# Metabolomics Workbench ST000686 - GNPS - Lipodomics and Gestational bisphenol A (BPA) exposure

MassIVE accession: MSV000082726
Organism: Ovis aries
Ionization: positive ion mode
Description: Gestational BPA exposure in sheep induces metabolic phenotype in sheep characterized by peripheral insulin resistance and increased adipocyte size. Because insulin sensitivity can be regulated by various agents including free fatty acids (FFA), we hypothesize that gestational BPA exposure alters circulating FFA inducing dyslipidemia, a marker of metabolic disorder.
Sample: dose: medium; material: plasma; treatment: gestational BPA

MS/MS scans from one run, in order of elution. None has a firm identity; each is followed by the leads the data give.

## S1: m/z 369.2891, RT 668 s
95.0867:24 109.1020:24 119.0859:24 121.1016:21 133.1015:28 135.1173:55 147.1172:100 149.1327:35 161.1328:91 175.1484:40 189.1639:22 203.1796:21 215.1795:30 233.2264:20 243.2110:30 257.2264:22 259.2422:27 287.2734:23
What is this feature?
By mass alone: 161.1328 C12H17+, 149.1327 C11H17+, 147.1172 C11H15+, 135.1173 C10H15+, 133.1015 C10H13+, 121.1016 C9H13+, 119.0859 C9H11+, 109.1020 C8H13+. Ranked ion formulas (unconfirmed): C24H37N2O+ 0.32. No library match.

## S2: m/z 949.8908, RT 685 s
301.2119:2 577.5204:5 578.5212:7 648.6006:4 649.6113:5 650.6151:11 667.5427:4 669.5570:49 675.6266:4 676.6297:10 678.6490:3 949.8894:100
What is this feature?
Ion formula probably C59H117N2O6+. Another ion of the same compound would help confirm this.

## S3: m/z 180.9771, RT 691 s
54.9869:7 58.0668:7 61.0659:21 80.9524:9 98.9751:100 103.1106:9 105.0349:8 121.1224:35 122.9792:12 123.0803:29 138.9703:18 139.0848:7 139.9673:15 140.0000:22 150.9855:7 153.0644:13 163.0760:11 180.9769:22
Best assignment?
No formula scored well. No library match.

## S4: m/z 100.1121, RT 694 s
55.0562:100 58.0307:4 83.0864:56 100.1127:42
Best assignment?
Ion formula probably C6H14N+. A better scan would help confirm this.

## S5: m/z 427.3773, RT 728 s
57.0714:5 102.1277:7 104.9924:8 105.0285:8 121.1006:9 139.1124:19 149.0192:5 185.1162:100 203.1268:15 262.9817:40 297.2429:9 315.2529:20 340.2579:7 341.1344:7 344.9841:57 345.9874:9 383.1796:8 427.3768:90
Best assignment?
C26H51O4+; most likely C26H50O4 as [M+H]+. No structure assigned. Likely class: Fatty Acyls. Confidence 0.78.
Assigned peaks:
121.1006: C9H13+
139.1124: C9H15O+
185.1162: C10H17O3+
203.1268: C10H19O4+
297.2429: C18H33O3+
315.2529: C18H35O4+
427.3768: C26H51O4+ precursor
Candidates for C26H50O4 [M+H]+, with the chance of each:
Dioctyl sebacate, CCCCCCCCOC(=O)CCCCCCCCC(=O)OCCCCCCCC (0.30)
bis (2ethylhexyl) sebacate, CCCCC(CC)COC(=O)CCCCCCCCC(=O)OCC(CC)CCCC (0.16)
none of these (0.54)

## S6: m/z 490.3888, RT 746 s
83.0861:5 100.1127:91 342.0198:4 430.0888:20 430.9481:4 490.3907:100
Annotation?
C30H52NO4+; most likely C30H51NO4 as [M+H]+. No structure assigned. Confidence 0.84.
Assigned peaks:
83.0861: C6H11+
100.1127: C6H14N+
490.3907: C30H52NO4+ precursor
